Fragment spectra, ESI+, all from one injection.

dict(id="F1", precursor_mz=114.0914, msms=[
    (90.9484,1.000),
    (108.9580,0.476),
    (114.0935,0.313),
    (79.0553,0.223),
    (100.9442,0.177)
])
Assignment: Ion formula probably C6H12NO+. This spectrum alone may not be enough to confirm it. RT = 12.4 min

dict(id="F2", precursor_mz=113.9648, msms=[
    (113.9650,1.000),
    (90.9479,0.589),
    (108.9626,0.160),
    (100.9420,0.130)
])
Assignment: Probably not a sample metabolite as such: iron adduct ion, FeC2H4NO+. (p = 0.96). RT = 12.6 min

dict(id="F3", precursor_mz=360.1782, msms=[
    (163.0752,1.000,"C10H11O2+"),
    (105.0312,0.308),
    (338.8562,0.140),
    (164.0811,0.136),
    (211.8548,0.114),
    (290.8420,0.097),
    (314.8773,0.094),
    (320.8707,0.091),
    (85.1026,0.075),
    (239.0024,0.075),
    (262.8776,0.075),
    (247.0834,0.071),
    (240.9854,0.068),
    (347.8443,0.068)
])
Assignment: Tentatively Di(propylene glycol) dibenzoate, CC(COCC(C)OC(=O)c1ccccc1)OC(=O)c1ccccc1 or a related isomer (C20H22O5, [M+NH4]+). This scan alone may not settle the call. (p = 0.69). RT = 12.5 min.
Ranked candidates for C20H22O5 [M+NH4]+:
- Di(propylene glycol) dibenzoate, CC(COCC(C)OC(=O)c1ccccc1)OC(=O)c1ccccc1 (42%)
- 2-(2-benzoyloxypropoxy)propyl benzoate, CC(COC(=O)c1ccccc1)OCC(C)OC(=O)c1ccccc1 (17%)
- 2-(1-benzoyloxypropan-2-yloxy)propyl benzoate, CC(COC(=O)c1ccccc1)OC(C)COC(=O)c1ccccc1 (9%)
- 3-(3-benzoyloxypropoxy)propyl benzoate, O=C(OCCCOCCCOC(=O)c1ccccc1)c1ccccc1 (7%)
- not listed (25%)

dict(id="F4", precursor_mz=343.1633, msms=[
    (163.0754,1.000,"C10H11O2+"),
    (105.0346,0.330),
    (164.0779,0.174),
    (196.0714,0.041),
    (169.0083,0.039),
    (214.9910,0.038),
    (149.0199,0.036),
    (109.1071,0.033),
    (249.0322,0.030),
    (272.0049,0.029),
    (313.0426,0.029),
    (283.0252,0.026),
    (319.8673,0.026),
    (157.0831,0.025)
])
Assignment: C19H23N2O4+; most likely C19H22N2O4 as [M+H]+. No structure assigned. This scan alone may not settle the call. (p = 0.74). RT = 12.8 min

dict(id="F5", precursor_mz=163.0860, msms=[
    (105.0329,1.000,"C7H5O+ loss of C2H6N2"),
    (84.9621,0.130)
])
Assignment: Ion formula probably C9H11N2O+. This scan alone may not settle the call. (p = 0.73). RT = 12.8 min

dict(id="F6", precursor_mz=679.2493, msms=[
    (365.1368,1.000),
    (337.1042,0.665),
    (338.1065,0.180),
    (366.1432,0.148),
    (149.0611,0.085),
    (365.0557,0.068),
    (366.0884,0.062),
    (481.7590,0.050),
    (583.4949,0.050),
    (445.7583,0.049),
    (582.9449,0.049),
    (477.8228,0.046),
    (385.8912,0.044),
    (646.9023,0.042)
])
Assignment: Ranked ion formulas (unconfirmed): C35H39N2O12+, score 0.08. RT = 12.7 min

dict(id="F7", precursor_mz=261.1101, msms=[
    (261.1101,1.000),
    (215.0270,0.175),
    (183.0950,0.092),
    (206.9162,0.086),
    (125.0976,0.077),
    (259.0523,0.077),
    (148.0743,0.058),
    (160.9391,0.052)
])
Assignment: Composition C13H18NaO4+; not identified further. Another ion of the same compound would help confirm this. RT = 13.0 min

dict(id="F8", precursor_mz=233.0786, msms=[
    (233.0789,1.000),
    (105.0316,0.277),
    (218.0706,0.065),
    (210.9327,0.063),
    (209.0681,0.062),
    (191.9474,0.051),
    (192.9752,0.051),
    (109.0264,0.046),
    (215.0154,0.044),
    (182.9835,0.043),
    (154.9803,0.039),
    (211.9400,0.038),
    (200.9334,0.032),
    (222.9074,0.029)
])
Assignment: Composition C11H14NaO4+; not identified further. Another ion of the same compound would help confirm this. RT = 12.5 min

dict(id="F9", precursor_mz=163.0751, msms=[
    (163.0753,1.000,"C10H11O2+ precursor"),
    (105.0342,0.632,"C7H5O+ loss of C3H6O"),
    (128.0222,0.072),
    (119.9722,0.059),
    (159.9617,0.050),
    (129.0007,0.047),
    (125.0005,0.043),
    (137.0153,0.043),
    (84.0815,0.041),
    (99.9657,0.038),
    (117.9820,0.036)
])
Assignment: C10H11O2+; most likely C10H10O2 as [M+H]+. No structure assigned. (p = 0.75). RT = 12.9 min.
Ranked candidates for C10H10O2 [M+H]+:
- 1-hexa-1,3,5-triynoxybutan-2-ol, C#CC#CC#COCC(O)CC (27%)
- Benzoylacetone, CC(=O)CC(=O)c1ccccc1 (12%)
- 1-(7-methoxycyclohepta-1,3,4,6-tetraen-1-yl)ethanone, COC1=CC=C=CC=C1C(C)=O (9%)
- Allyl benzoate, C=CCOC(=O)c1ccccc1 (9%)
- not listed (43%)

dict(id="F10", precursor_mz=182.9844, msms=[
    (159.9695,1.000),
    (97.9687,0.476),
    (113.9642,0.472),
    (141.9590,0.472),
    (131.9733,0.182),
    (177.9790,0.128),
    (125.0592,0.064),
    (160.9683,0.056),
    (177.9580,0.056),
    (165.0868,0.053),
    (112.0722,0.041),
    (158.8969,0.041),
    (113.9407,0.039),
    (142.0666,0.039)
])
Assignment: Likely inorganic or metal-containing ion. (p = 0.80). RT = 12.7 min

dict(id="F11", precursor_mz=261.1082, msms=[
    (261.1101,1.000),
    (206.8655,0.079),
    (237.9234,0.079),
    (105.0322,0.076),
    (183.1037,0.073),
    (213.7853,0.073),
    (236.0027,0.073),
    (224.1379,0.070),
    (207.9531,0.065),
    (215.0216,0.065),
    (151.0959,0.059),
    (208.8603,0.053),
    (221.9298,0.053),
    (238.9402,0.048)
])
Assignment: Ion formula probably C13H18NaO4+. Another ion of the same compound would help confirm this. RT = 12.3 min

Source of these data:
Species: Homo sapiens
Instrument: maXis
Preparation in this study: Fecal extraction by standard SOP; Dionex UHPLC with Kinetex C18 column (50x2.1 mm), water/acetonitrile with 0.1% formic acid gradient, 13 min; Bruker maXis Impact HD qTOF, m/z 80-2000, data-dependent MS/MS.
Run details: material: feces
Project: Danone fermentation study
Keywords: fecal, fermentation, fermented foods
